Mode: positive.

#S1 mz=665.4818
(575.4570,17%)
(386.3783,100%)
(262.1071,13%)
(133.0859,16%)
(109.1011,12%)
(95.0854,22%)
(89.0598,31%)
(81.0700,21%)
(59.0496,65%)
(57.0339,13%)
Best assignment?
Small ions: 109.1011 C8H13+, 95.0854 C7H11+, 89.0598 C4H9O2+, 81.0700 C6H9+, 59.0496 C3H7O+, 57.0339 C3H5O+. No formula scored well. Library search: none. Eluted at 521 s.

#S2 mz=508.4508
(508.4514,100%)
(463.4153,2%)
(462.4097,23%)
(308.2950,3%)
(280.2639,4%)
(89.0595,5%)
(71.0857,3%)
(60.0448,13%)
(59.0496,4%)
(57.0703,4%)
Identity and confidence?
Mass differences fit C2H6O to 462.4097. Tentative formulas, best first: C35H58NO+ (score 0.81, explains 87%). Top candidate: [M+H]+ of C35H57NO. If C35H58NO+: assigned ions: 462.4097 C33H52N+, 308.2950 C20H38NO+, 280.2639 C18H34NO+, 71.0857 C5H11+, 60.0448 C2H6NO+, 59.0496 C3H7O+, 57.0703 C4H9+. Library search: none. Eluted at 534 s.

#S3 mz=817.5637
(817.5679,30%) C42H82NaO13+ (precursor)
(447.3431,10%) C26H48NaO4+
(133.0860,18%)
(117.0909,21%) C6H13O2+
(115.0753,11%) C6H11O2+
(89.0597,33%) C4H9O2+
(87.0442,20%) C4H7O2+
(81.0700,9%) C6H9+
(59.0496,100%) C3H7O+
(57.0340,19%) C3H5O+
Annotation?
Tentatively CCCCCCCCCCCC(=O)OCCOCCOCCOCCOCCOCCOCCOCCOCCOCCOC(=O)CCCCCCCCC or a related isomer (C42H82O13, [M+Na]+). A better scan would help confirm this. Estimated probability 0.57. Eluted at 540 s.
Ranked candidates for C42H82O13 [M+Na]+: CCCCCCCCCCCC(=O)OCCOCCOCCOCCOCCOCCOCCOCCOCCOCCOC(=O)CCCCCCCCC (57%) | none of these (43%)

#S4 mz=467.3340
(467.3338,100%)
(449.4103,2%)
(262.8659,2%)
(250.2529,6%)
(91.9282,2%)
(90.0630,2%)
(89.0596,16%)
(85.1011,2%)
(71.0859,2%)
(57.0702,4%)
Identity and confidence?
Small ions: 89.0596 C4H9O2+, 85.1011 C6H13+, 71.0859 C5H11+, 57.0702 C4H9+. No formula scored well. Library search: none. Eluted at 542 s.

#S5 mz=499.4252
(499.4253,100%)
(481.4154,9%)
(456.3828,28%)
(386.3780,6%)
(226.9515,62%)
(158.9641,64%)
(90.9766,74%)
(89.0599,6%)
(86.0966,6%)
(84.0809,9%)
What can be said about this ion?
Tentative composition C32H55N2O2+. Some main peaks are unassigned, so the spectrum may be mixed. Eluted at 543 s.

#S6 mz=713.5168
(713.5173,100%) C38H74NaO10+ (precursor)
(133.0856,3%)
(117.0908,4%) C6H13O2+
(115.0754,3%) C6H11O2+
(99.0801,2%) C6H11O+
(89.0596,5%)
(87.0440,4%) C4H7O2+
(81.0312,2%) C3H6NaO+
(59.0495,24%) C3H7O+
(57.0339,9%) C3H5O+
Annotation?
Tentatively CCCCCCCCCCCC(=O)OCCOCCOCCOCCOCCOCCOCCOC(=O)CCCCCCCCCCC or a related isomer (C38H74O10, [M+Na]+). Another ion of the same compound would help confirm this. Estimated probability 0.55. Eluted at 567 s.

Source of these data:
Sample origin: Homo sapiens
Acquired on: Q Exactive
Study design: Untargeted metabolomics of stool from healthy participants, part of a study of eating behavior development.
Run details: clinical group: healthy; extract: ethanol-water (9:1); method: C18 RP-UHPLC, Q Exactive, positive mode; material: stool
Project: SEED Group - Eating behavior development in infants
Keywords: Metabolomics
Accession: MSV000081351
